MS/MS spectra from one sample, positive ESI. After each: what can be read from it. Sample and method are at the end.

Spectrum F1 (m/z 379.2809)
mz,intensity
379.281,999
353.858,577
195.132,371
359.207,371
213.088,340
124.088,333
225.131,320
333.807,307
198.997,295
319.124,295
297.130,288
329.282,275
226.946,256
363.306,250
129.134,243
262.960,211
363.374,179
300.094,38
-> Composition C21H40NaO4+; not identified further. This ion alone may not settle the call. Some main peaks are unassigned, so the spectrum may be mixed. RT 458 s.

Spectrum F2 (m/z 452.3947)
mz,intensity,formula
435.369,999,C24H51O6+ loss of NH3
239.150,389,C10H23O6+
436.368,306,
452.393,220,C24H54NO6+ precursor
133.089,197,
177.112,132,
435.431,105,
285.291,90,
389.223,70,
135.093,69,
196.127,69,
367.254,65,
111.044,63,C6H7O2+
152.033,57,
392.375,57,
404.705,54,
304.727,53,
111.119,52,
330.322,51,
120.981,49,
438.833,49,
240.166,48,
125.133,46,C9H17+
286.282,45,
394.031,45,
339.101,44,
221.140,42,
195.125,41,
-> [M+NH4]+ of C24H50O6; a weak lead is CCCCCCCCCCCCCCOCCOCCOCCOCCOCCO or something close to it. A better scan would help confirm this. Estimated probability 0.66. RT 458 s.
Chance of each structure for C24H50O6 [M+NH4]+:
0.66 CCCCCCCCCCCCCCOCCOCCOCCOCCOCCO
0.34 none of these

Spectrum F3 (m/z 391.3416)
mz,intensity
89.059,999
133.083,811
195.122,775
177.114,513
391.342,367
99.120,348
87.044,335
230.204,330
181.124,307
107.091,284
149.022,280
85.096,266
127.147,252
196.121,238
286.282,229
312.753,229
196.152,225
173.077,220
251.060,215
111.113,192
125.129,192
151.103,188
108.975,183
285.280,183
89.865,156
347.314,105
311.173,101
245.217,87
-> Likely formula C22H46O5 ([M+H]+, ion C22H47O5+). Some main peaks are unassigned, so the spectrum may be mixed. RT 459 s.

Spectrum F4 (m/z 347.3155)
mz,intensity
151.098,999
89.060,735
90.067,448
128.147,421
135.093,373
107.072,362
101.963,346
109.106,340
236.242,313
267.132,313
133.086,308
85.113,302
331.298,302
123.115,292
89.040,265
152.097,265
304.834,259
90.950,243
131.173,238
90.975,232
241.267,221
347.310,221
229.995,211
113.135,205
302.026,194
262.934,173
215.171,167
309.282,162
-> Composition C20H43O4+; not identified further. A better scan would help confirm this. Some main peaks are unassigned, so the spectrum may be mixed. RT 459 s.

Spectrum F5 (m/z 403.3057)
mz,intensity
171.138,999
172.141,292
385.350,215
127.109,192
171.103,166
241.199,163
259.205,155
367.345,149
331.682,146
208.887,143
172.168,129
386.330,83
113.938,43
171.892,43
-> Ion formula probably C22H43O6+. RT 460 s.

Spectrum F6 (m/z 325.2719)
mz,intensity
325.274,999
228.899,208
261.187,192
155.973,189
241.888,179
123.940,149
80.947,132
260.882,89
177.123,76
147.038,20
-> Ion formula probably C20H37O3+. A better scan would help confirm this. RT 461 s.

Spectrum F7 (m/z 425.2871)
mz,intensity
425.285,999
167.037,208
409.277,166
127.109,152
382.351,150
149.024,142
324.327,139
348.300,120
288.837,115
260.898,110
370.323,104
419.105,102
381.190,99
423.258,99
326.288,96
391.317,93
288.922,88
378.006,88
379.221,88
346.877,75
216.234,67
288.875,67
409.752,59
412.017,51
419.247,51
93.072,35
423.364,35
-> Ion formula probably C22H42NaO6+. This ion alone may not settle the call. RT 461 s.

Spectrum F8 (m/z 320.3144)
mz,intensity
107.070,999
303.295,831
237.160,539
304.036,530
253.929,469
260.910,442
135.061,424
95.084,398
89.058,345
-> Composition C18H42NO3+; not identified further. A better scan would help confirm this. Some main peaks are unassigned, so the spectrum may be mixed. RT 462 s.

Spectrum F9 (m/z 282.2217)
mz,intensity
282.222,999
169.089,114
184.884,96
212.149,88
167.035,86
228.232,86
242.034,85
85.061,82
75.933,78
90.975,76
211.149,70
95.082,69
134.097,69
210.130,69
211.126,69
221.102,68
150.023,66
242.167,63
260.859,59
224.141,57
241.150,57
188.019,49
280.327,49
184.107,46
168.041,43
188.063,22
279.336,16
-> Ion formula probably C20H28N+. RT 468 s.

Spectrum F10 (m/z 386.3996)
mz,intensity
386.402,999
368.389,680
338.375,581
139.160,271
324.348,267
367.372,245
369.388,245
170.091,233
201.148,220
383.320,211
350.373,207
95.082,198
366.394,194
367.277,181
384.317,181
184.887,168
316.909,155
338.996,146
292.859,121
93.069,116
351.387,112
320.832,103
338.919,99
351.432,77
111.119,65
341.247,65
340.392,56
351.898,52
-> Ion formula probably C24H52NO2+. Some main peaks are unassigned, so the spectrum may be mixed. RT 468 s.

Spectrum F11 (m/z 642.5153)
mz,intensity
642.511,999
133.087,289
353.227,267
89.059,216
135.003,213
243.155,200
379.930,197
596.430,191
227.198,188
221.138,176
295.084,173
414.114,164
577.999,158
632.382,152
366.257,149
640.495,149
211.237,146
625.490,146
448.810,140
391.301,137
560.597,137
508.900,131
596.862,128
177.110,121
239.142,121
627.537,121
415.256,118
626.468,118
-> Ion formula probably C33H72NO10+. RT 469 s.

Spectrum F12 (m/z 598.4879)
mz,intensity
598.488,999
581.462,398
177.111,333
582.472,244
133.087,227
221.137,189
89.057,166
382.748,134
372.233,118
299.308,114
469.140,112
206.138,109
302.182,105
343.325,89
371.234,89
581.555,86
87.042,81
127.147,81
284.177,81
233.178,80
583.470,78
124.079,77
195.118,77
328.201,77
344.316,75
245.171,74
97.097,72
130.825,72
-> Ion formula probably C31H68NO9+. A better scan would help confirm this. RT 471 s.

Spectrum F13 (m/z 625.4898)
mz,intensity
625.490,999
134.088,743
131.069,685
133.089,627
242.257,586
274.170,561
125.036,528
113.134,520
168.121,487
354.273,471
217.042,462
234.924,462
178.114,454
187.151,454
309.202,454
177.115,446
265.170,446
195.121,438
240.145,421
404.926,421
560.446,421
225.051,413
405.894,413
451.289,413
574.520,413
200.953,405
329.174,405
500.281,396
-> Ion formula probably C33H69O10+. This ion alone may not settle the call. Some main peaks are unassigned, so the spectrum may be mixed. RT 472 s.

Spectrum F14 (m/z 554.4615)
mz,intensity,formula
133.086,999,
554.462,997,C29H64NO8+ precursor
537.435,835,C29H61O8+ loss of NH3
327.202,739,C14H31O8+
538.443,534,
89.060,347,
301.214,329,C20H29O2+
177.115,259,
331.217,221,
113.134,175,C8H17+
524.670,172,
85.098,167,
221.140,164,
280.230,164,
124.077,159,
134.085,159,
328.230,151,
298.093,149,
509.410,149,
217.821,146,
137.824,144,
169.194,144,C12H25+
513.258,144,
255.264,136,
222.858,131,
407.281,131,
429.237,131,
184.887,128,
-> Composition C29H64NO8+; not identified further. Class: Organooxygen compounds. A better scan would help confirm this. Estimated probability 0.98. RT 472 s.

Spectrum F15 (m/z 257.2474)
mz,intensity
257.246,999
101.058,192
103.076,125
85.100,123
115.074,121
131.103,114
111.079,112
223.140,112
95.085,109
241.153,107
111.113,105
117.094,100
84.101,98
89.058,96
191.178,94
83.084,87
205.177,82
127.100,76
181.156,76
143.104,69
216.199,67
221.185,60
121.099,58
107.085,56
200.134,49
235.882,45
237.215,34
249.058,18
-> Likely formula C16H32O2 ([M+H]+, ion C16H33O2+). RT 473 s.

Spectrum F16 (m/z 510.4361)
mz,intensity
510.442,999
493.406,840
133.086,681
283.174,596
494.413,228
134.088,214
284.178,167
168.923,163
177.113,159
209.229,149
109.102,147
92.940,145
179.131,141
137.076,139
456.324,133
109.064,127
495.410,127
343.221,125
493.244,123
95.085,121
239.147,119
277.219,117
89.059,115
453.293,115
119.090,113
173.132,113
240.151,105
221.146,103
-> Neutral losses: NH3 to 493.406. By mass alone: 109.102 C8H13+, 95.085 C7H11+, 89.059 C4H9O2+. No formula scored well. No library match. RT 474 s.

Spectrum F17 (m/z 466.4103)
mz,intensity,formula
449.386,999,C25H53O6+ loss of NH3
239.147,678,C10H23O6+
450.387,621,
133.087,521,
466.412,467,C25H56NO6+ precursor
89.057,347,
177.111,168,
264.765,143,
449.431,143,
131.073,118,
433.900,118,
381.342,112,
186.999,110,
178.114,108,
240.147,108,
151.091,106,
450.475,106,
90.971,101,
187.929,91,
433.362,91,
138.970,87,
274.822,81,
459.558,81,
323.214,77,
327.874,77,
245.931,75,
433.288,75,
451.378,74,
-> Ion formula probably C25H56NO6+. This ion alone may not settle the call. Estimated probability 0.74. RT 475 s.

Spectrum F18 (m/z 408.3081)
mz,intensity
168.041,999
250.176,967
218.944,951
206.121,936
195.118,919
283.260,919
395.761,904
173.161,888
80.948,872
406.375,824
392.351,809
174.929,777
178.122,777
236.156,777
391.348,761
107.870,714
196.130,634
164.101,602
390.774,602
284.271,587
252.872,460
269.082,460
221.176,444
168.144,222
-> Ion formula probably C22H43NNaO4+. This ion alone may not settle the call. Some main peaks are unassigned, so the spectrum may be mixed. RT 476 s.

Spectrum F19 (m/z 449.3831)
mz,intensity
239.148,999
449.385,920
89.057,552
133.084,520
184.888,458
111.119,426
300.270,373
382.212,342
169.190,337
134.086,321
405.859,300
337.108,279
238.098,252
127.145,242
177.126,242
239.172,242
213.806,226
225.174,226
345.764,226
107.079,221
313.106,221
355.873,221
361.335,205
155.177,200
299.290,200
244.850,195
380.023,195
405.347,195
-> Likely formula C25H52O6 ([M+H]+, ion C25H53O6+). Some main peaks are unassigned, so the spectrum may be mixed. RT 477 s.

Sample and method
Source: Homo sapiens
Instrument: maXis
Treatment: personal products before study
Material: skin swab, Armpit
Clinical group: healthy
Method: C18 positive ESI, maXis Q-TOF
Time: week 0.5
Data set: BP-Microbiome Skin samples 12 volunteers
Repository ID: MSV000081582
